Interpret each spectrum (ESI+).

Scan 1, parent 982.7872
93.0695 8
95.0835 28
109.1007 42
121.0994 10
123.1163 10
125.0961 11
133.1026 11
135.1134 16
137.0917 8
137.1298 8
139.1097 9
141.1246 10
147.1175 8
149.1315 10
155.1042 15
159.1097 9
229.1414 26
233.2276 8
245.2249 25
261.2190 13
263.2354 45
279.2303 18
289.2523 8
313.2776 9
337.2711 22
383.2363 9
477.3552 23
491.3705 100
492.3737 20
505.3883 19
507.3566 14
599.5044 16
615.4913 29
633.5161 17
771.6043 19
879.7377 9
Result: Tentative composition C64H104NO6+. Estimated probability 0.63. Retention time: 18.9 min.
Assigned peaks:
- 879.7377 C57H99O6+
- 507.3566 C29H49NO6+•
- 505.3883 C31H53O5+
- 491.3705 C30H51O5+
- 477.3552 C29H49O5+
- 383.2363 C28H31O+
- 289.2523 C20H33O+
- 279.2303 C18H31O2+
- 263.2354 C18H31O+
- 245.2249 C18H29+
- 149.1315 C11H17+
- 125.0961 C8H13O+
- 123.1163 C9H15+
- 109.1007 C8H13+
- 93.0695 C7H9+

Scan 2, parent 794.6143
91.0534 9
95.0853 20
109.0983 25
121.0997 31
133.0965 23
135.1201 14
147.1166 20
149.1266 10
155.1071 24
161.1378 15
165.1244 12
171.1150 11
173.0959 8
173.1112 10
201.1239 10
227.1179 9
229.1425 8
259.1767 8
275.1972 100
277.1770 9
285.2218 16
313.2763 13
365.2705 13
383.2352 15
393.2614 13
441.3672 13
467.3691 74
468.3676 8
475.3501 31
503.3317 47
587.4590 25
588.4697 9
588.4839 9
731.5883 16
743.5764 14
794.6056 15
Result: By mass alone: 147.1166 C11H15+, 95.0853 C7H11+, 91.0534 C7H7+. Retention time: 18.9 min.

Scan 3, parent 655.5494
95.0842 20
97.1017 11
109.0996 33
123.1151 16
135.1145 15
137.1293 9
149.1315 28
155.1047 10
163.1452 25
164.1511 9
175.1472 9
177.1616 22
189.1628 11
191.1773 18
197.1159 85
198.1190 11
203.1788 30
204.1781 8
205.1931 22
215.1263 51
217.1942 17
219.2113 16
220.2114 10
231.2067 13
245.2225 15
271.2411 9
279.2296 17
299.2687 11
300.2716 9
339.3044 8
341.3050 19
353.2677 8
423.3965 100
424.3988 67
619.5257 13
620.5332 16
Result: Tentative composition C42H72NO4+. The selected precursor is its M+1 isotope peak. Retention time: 18.9 min.

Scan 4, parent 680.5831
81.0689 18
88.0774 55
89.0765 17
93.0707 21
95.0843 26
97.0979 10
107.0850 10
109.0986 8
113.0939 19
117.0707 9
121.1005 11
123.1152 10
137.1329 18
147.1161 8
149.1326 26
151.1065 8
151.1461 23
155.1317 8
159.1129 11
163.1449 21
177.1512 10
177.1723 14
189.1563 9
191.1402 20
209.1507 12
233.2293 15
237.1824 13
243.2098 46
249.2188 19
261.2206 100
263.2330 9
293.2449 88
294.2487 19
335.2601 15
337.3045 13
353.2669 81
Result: Tentative composition C41H78NO6+. Retention time: 18.9 min.

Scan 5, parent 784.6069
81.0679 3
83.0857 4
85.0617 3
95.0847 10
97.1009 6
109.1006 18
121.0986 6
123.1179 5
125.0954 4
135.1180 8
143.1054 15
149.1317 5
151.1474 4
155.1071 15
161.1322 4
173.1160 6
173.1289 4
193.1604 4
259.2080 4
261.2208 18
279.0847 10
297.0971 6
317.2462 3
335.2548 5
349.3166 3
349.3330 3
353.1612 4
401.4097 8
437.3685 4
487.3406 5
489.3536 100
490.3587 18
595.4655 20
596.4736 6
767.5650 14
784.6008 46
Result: By mass alone: 109.1006 C8H13+, 97.1009 C7H13+, 95.0847 C7H11+. Retention time: 18.9 min.

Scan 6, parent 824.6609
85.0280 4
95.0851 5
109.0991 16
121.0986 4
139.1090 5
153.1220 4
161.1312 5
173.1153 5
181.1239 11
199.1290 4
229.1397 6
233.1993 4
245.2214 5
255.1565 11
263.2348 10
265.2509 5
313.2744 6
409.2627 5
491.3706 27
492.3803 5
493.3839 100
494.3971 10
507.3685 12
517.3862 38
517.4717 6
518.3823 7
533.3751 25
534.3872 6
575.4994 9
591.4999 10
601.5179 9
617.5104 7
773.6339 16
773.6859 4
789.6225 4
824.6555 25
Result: Tentative composition C48H90NO9+. This scan alone may not settle the call. Retention time: 19.0 min.

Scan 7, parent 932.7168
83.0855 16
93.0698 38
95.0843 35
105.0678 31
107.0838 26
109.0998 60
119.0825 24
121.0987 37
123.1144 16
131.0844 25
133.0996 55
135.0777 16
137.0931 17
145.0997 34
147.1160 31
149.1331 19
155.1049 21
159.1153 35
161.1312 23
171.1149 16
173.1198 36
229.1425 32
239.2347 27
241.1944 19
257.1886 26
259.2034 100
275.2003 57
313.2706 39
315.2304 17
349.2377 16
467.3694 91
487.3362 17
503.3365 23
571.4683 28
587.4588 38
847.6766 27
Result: By mass alone: 147.1160 C11H15+, 93.0698 C7H9+, 83.0855 C6H11+. Retention time: 19.0 min.

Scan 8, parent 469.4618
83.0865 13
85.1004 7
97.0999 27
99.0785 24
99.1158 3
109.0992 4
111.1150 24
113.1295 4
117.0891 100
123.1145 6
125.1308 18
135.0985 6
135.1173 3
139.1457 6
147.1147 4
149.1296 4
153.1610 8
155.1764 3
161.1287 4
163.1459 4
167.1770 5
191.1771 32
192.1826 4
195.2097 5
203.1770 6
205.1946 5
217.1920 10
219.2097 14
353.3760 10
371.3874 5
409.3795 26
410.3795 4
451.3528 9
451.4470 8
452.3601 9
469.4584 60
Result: Tentative composition C30H61O3+. Some main peaks are unassigned, so the spectrum may be mixed. Retention time: 19.0 min.

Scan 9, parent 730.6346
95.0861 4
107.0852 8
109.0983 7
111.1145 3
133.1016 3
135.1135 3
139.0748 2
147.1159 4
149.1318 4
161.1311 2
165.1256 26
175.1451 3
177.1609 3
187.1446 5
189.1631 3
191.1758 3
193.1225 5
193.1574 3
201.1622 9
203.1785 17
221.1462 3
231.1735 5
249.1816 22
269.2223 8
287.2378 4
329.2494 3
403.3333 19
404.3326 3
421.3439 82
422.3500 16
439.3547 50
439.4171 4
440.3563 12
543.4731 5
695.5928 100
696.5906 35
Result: Composition C46H84NO5+; not identified further. Some main peaks are unassigned, so the spectrum may be mixed. Retention time: 19.0 min.

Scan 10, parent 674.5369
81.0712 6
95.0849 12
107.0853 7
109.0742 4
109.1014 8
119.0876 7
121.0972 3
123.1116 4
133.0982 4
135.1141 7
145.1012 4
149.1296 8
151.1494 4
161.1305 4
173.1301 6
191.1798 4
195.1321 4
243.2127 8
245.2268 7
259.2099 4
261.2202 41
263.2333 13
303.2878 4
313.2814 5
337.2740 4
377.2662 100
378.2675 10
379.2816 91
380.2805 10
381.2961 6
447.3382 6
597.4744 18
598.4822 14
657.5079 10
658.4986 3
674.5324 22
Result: Tentative composition C41H72NO6+. Retention time: 19.1 min.
Assigned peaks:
- 674.5324 C41H72NO6+ precursor
- 657.5079 C41H69O6+
- 598.4822 C38H64NO4+
- 597.4744 C38H63NO4+•
- 379.2816 C23H39O4+
- 377.2662 C23H37O4+
- 303.2878 C18H39O3+
- 261.2202 C18H29O+
- 245.2268 C18H29+
- 145.1012 C11H13+
- 109.1014 C8H13+
- 107.0853 C8H11+
- 95.0849 C7H11+

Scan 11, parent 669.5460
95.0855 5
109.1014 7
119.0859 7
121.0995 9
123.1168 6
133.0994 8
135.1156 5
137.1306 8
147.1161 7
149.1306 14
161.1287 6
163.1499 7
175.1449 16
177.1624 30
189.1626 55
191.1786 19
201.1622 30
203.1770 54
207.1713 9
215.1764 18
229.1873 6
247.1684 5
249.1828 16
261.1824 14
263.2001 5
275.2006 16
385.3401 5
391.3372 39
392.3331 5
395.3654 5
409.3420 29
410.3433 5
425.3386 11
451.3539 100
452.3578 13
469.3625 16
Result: Composition C43H73O5+; not identified further. Retention time: 19.1 min.

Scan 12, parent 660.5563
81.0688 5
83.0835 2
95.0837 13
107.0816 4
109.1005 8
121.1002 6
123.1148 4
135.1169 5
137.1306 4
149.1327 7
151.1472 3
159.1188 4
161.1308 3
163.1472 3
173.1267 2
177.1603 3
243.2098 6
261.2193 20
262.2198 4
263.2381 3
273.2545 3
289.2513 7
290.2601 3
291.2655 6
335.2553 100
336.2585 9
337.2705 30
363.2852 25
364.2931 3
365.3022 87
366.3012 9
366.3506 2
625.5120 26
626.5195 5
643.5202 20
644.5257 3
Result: Composition C41H74NO5+; not identified further. This scan alone may not settle the call. Retention time: 19.1 min.

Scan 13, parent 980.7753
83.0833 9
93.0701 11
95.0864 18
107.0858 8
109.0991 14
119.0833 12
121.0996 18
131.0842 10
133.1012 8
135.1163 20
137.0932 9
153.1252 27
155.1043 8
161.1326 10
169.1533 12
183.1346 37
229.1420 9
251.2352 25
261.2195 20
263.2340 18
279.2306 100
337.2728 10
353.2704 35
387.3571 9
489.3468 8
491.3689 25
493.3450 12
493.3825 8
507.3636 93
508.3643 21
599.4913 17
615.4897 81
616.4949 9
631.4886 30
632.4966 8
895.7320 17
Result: By mass alone: 161.1326 C12H17+, 135.1163 C10H15+, 107.0858 C8H11+, 93.0701 C7H9+. Retention time: 19.1 min.

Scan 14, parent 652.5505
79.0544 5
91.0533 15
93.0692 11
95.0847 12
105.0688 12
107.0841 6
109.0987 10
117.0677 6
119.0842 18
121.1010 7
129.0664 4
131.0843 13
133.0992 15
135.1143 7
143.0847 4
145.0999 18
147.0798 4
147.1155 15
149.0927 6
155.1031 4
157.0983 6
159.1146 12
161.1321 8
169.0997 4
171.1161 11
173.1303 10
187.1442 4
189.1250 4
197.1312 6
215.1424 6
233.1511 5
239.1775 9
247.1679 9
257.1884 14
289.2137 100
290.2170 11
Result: By mass alone: 171.1161 C13H15+, 161.1321 C12H17+, 95.0847 C7H11+, 93.0692 C7H9+, 91.0533 C7H7+. Retention time: 19.1 min.

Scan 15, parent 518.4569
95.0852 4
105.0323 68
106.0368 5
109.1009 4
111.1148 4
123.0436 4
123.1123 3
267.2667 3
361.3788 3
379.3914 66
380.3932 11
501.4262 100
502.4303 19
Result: Tentative composition C33H60NO3+. This ion alone may not settle the call. Estimated probability 0.55. Retention time: 19.2 min.
Assigned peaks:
- 379.3914 C26H51O+
- 123.0436 C7H7O2+
- 109.1009 C8H13+
- 105.0323 C7H5O+

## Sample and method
Organism or sample type: Euphorbia segetalis
Acquired on: Maxis II q-TOF
Preparation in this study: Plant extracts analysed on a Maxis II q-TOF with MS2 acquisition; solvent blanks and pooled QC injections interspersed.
Data set: Various plant parts
Accession: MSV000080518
